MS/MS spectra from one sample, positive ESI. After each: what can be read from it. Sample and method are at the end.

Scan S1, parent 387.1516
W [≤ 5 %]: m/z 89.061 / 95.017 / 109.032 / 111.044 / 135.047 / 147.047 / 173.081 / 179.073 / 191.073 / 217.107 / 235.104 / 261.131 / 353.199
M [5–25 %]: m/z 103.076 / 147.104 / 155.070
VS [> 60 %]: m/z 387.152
Ion formula probably C18H24N2NaO6+. This ion alone may not settle the call. Confidence 0.86. Observed at 155 s.
Assigned peaks: 89.061 = C4H9O2+; 103.076 = C5H11O2+; 111.044 = C6H7O2+; 147.104 = C7H15O3+; 235.104 = C10H16N2NaO3+; 387.152 = C18H24N2NaO6+ precursor

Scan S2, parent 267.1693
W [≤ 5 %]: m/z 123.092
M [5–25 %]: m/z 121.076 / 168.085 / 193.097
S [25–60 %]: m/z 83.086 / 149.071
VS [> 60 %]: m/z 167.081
Ion formula probably C14H23N2O3+. Confidence 0.86. Observed at 146 s.
Assigned peaks: 83.086 = C6H11+; 121.076 = C7H9N2+; 123.092 = C7H11N2+; 149.071 = C8H9N2O+; 167.081 = C8H11N2O2+; 193.097 = C10H13N2O2+

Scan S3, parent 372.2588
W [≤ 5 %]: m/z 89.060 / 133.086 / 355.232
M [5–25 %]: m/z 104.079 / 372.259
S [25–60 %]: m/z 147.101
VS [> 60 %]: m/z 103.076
[M+NH4]+ of C16H34O8, probably COCCOCCOCCOCCOCCOCCOCCOC. Likely class: Organooxygen compounds. Confidence 0.80. Observed at 157 s.
Assigned peaks: 89.060 = C4H9O2+; 103.076 = C5H11O2+; 147.101 = C7H15O3+; 355.232 = C16H35O8+; 372.259 = C16H38NO8+ precursor
Candidates for C16H34O8 [M+NH4]+, with the chance of each: COCCOCCOCCOCCOCCOCCOCCOC: 0.80; not listed: 0.20

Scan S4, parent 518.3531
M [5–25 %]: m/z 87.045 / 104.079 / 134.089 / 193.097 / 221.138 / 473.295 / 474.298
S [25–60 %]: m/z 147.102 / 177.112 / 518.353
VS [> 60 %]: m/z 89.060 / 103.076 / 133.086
Neutral losses: C2H7N to 473.295. By mass alone: 89.060 C4H9O2+, 87.045 C4H7O2+. Ranked ion formulas (unconfirmed): C30H48NO6+ (86% of fragment height). Observed at 159 s.

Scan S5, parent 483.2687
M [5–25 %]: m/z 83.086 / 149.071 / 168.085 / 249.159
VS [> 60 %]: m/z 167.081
By mass alone: 83.086 C6H11+. Ranked ion formulas (unconfirmed): C28H39N2O3S+ (94% of fragment height). Observed at 147 s.

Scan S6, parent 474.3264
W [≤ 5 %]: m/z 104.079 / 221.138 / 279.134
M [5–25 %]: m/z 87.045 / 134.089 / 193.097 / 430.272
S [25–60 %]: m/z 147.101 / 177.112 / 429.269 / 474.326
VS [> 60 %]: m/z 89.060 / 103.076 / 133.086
C21H48NO10+; most likely C21H44O10 as [M+NH4]+. No structure assigned. Likely class: Organooxygen compounds. This scan alone may not settle the call. Confidence 0.91. Observed at 153 s.
Assigned peaks: 87.045 = C4H7O2+; 89.060 = C4H9O2+; 103.076 = C5H11O2+; 147.101 = C7H15O3+; 177.112 = C8H17O4+; 221.138 = C10H21O5+; 429.269 = C19H41O10+; 474.326 = C21H48NO10+ precursor

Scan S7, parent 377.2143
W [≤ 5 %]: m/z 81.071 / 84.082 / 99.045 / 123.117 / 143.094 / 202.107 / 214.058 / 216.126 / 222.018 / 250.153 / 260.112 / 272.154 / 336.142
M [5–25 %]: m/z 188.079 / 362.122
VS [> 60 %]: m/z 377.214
Ion formula C16H34NaO8+; adduct and structure open. This ion alone may not settle the call. Observed at 160 s.

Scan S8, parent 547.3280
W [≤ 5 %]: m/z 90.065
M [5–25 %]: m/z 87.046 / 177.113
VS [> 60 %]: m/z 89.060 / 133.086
[M+H]+ of C24H50O13, probably dodecaethylene glycol, OCCOCCOCCOCCOCCOCCOCCOCCOCCOCCOCCOCCO. Likely class: Organooxygen compounds. Confidence 0.84. Observed at 155 s.
Assigned peaks: 87.046 = C4H7O2+; 89.060 = C4H9O2+; 177.113 = C8H17O4+
Candidates for C24H50O13 [M+H]+, with the chance of each: dodecaethylene glycol, OCCOCCOCCOCCOCCOCCOCCOCCOCCOCCOCCOCCO: 0.84; not listed: 0.16

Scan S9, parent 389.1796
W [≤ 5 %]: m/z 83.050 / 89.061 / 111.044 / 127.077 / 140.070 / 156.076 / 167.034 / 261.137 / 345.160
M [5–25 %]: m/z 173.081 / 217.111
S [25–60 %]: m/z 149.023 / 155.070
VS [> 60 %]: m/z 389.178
Tentatively 1,4,7,14,17-pentaoxacyclotricosane-8,13,18,23-tetrone, O=C1CCCCC(=O)OCCOC(=O)CCCCC(=O)OCCOCCO1 (C18H28O9, [M+H]+). Confidence 0.64. Observed at 151 s.
Assigned peaks: 83.050 = C5H7O+; 89.061 = C4H9O2+; 111.044 = C6H7O2+; 127.077 = C7H11O2+; 149.023 = C8H5O3+; 167.034 = C8H7O4+; 389.178 = C18H29O9+ precursor
Candidates for C18H28O9 [M+H]+, with the chance of each: 1,4,7,14,17-pentaoxacyclotricosane-8,13,18,23-tetrone, O=C1CCCCC(=O)OCCOC(=O)CCCCC(=O)OCCOCCO1: 0.64; not listed: 0.36

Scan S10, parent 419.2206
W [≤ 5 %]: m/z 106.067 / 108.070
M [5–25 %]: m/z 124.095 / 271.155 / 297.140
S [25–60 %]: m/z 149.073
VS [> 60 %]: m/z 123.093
[M+H]+ of C23H26N6O2; a weak lead is Cc1ccc(NC(=O)NC(C)c2ccccn2)cc1NC(=O)NC(C)c1ccccn1 or something close to it. Likely class: Benzene and substituted derivatives. Confidence 0.51. Observed at 152 s.
Assigned peaks: 106.067 = C7H8N+; 123.093 = C7H11N2+; 149.073 = C8H9N2O+; 271.155 = C15H19N4O+; 297.140 = C21H17N2+

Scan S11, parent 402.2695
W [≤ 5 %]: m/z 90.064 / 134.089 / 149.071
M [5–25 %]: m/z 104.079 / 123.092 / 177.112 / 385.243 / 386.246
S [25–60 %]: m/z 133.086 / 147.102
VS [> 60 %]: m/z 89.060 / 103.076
[M+NH4]+ of C17H36O9, probably COCCOCCOCCOCCOCCOCCOCCOCCO. Likely class: Organooxygen compounds. Confidence 0.77. Observed at 148 s.
Assigned peaks: 89.060 = C4H9O2+; 103.076 = C5H11O2+; 147.102 = C7H15O3+; 177.112 = C8H17O4+; 385.243 = C17H37O9+
Candidates for C17H36O9 [M+NH4]+, with the chance of each: COCCOCCOCCOCCOCCOCCOCCOCCO: 0.77; not listed: 0.23

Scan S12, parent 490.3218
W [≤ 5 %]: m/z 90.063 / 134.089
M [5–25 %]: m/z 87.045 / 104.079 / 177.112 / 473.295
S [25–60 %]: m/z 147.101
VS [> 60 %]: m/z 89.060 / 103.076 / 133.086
[M+NH4]+ of C21H44O11, probably COCCOCCOCCOCCOCCOCCOCCOCCOCCOCCO. Likely class: Organooxygen compounds. Confidence 0.75. Observed at 158 s.
Assigned peaks: 87.045 = C4H7O2+; 89.060 = C4H9O2+; 103.076 = C5H11O2+; 147.101 = C7H15O3+; 177.112 = C8H17O4+; 473.295 = C21H45O11+
Candidates for C21H44O11 [M+NH4]+, with the chance of each: COCCOCCOCCOCCOCCOCCOCCOCCOCCOCCO: 0.75; not listed: 0.25

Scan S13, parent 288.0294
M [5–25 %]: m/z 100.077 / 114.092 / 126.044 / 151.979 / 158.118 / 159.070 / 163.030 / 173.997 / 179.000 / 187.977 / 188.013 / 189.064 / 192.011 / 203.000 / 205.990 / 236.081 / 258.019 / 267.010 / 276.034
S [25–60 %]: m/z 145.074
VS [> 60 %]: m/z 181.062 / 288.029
No confident match or formula. Observed at 147 s.

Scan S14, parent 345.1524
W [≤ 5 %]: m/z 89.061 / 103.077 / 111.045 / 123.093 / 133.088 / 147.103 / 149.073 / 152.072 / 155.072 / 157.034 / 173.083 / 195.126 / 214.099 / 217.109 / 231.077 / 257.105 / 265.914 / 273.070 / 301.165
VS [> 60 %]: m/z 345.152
Ion formula probably C14H26NaO8+. This scan alone may not settle the call. Confidence 0.79. Observed at 150 s.
Assigned peaks: 89.061 = C4H9O2+; 103.077 = C5H11O2+; 111.045 = C6H7O2+; 147.103 = C7H15O3+; 157.034 = C3H9O7+; 217.109 = C10H17O5+; 257.105 = C12H17O6+; 301.165 = C13H26NaO6+; 345.152 = C14H26NaO8+ precursor
Candidates for C14H26O8 [M+Na]+, with the chance of each: bis[2-(2-hydroxyethoxy)ethyl] hexanedioate, O=C(CCCCC(=O)OCCOCCO)OCCOCCO: 0.29; bis[2-(methoxymethoxy)ethyl] hexanedioate, COCOCCOC(=O)CCCCC(=O)OCCOCOC: 0.08; not listed: 0.63

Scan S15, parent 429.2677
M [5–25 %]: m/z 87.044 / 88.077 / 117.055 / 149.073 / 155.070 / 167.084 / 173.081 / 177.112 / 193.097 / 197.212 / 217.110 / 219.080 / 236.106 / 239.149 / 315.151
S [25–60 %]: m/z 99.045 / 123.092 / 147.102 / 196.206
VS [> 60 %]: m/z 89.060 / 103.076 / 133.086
[M+H]+ of C19H40O10; a weak lead is nonaethylene glycol monomethyl ether, COCCOCCOCCOCCOCCOCCOCCOCCOCCO or something close to it. Confidence 0.50. Observed at 159 s.
Assigned peaks: 87.044 = C4H7O2+; 89.060 = C4H9O2+; 99.045 = C5H7O2+; 103.076 = C5H11O2+; 117.055 = C5H9O3+; 147.102 = C7H15O3+; 177.112 = C8H17O4+; 239.149 = C10H23O6+
Candidates for C19H40O10 [M+H]+, with the chance of each: nonaethylene glycol monomethyl ether, COCCOCCOCCOCCOCCOCCOCCOCCOCCO: 0.34; not listed: 0.66

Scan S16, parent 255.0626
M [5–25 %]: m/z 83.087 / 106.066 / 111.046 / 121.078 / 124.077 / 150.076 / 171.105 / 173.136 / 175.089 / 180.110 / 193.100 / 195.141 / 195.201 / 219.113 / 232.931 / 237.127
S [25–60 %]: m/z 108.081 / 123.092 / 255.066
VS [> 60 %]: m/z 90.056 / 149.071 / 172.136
Ion formula C10H16KO5+; adduct and structure open. This ion alone may not settle the call. Some main peaks are unassigned, so the spectrum may be mixed. Observed at 150 s.

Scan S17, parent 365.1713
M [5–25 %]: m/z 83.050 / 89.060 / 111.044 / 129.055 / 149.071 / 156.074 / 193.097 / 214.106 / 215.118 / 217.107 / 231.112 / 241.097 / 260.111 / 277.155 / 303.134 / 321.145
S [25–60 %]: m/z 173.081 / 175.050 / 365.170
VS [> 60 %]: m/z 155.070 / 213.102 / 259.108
C18H25N2O6+; most likely C18H24N2O6 as [M+H]+. No structure assigned. Confidence 0.89. Observed at 156 s.
Assigned peaks: 83.050 = C5H7O+; 89.060 = C4H9O2+; 111.044 = C6H7O2+; 129.055 = C6H9O3+; 149.071 = C8H9N2O+; 175.050 = C9H7N2O2+; 193.097 = C10H13N2O2+; 213.102 = C13H13N2O+; 215.118 = C13H15N2O+; 217.107 = C10H17O5+; 231.112 = C13H15N2O2+; 259.108 = C14H15N2O3+; 277.155 = C15H21N2O3+; 303.134 = C16H19N2O4+; 321.145 = C16H21N2O5+; 365.170 = C18H25N2O6+ precursor

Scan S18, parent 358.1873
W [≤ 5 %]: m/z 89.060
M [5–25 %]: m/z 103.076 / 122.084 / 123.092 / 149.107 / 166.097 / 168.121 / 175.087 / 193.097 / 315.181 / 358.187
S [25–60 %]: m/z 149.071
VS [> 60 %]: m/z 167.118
C18H24N5O3+; most likely C18H23N5O3 as [M+H]+. No structure assigned. Confidence 0.86. Observed at 151 s.
Assigned peaks: 103.076 = C5H11O2+; 123.092 = C7H11N2+; 149.071 = C8H9N2O+; 149.107 = C9H13N2+; 166.097 = C8H12N3O+; 167.118 = C9H15N2O+; 175.087 = C10H11N2O+; 193.097 = C10H13N2O2+; 315.181 = C17H23N4O2+; 358.187 = C18H24N5O3+ precursor

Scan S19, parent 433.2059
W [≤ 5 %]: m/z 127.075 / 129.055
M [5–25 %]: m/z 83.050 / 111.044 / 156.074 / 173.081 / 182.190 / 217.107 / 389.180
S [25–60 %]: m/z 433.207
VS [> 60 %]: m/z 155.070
Tentatively 1,4,7,14,17,20-hexaoxacyclohexacosane-8,13,21,26-tetrone, O=C1CCCCC(=O)OCCOCCOC(=O)CCCCC(=O)OCCOCCO1 (C20H32O10, [M+H]+). Likely class: Carboxylic acids and derivatives. Confidence 0.67. Observed at 153 s.
Assigned peaks: 83.050 = C5H7O+; 111.044 = C6H7O2+; 127.075 = C7H11O2+; 129.055 = C6H9O3+; 217.107 = C10H17O5+; 389.180 = C18H29O9+; 433.207 = C20H33O10+ precursor
Candidates for C20H32O10 [M+H]+, with the chance of each: 1,4,7,14,17,20-hexaoxacyclohexacosane-8,13,21,26-tetrone, O=C1CCCCC(=O)OCCOCCOC(=O)CCCCC(=O)OCCOCCO1: 0.67; not listed: 0.33

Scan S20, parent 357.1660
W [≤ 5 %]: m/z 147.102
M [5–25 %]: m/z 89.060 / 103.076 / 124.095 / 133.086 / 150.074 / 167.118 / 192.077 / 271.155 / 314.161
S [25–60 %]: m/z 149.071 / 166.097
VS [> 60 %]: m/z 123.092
Ion formula probably C17H21N6O3+. Confidence 0.53. Observed at 159 s.
Assigned peaks: 103.076 = C5H11O2+; 123.092 = C7H11N2+; 147.102 = C7H15O3+; 149.071 = C8H9N2O+; 166.097 = C8H12N3O+; 167.118 = C9H15N2O+; 192.077 = C9H10N3O2+; 271.155 = C15H19N4O+; 314.161 = C16H20N5O2+

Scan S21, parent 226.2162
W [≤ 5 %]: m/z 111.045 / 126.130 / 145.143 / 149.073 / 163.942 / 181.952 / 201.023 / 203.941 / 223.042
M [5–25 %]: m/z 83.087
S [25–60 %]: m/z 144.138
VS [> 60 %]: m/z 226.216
C14H28NO+; most likely C14H27NO as [M+H]+. No structure assigned. This scan alone may not settle the call. Confidence 0.81. Observed at 151 s.
Assigned peaks: 83.087 = C6H11+; 126.130 = C8H16N+; 144.138 = C8H18NO+; 226.216 = C14H28NO+ precursor

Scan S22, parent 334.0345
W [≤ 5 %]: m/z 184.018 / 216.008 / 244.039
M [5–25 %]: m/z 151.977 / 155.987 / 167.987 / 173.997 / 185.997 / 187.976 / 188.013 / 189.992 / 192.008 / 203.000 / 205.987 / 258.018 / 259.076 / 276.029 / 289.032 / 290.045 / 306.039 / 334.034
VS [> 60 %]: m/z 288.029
Probably not a sample metabolite as such: iron adduct ion, FeC11H18O8+. Confidence 0.80. Observed at 147 s.

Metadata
Sample origin: Homo sapiens
Acquired on: Q Exactive
Preparation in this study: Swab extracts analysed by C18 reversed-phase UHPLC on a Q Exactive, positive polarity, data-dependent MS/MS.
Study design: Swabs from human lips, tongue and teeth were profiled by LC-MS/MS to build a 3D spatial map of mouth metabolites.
Method: C18 RP-UHPLC, Q Exactive, positive mode
Material: mouth swab
Dataset: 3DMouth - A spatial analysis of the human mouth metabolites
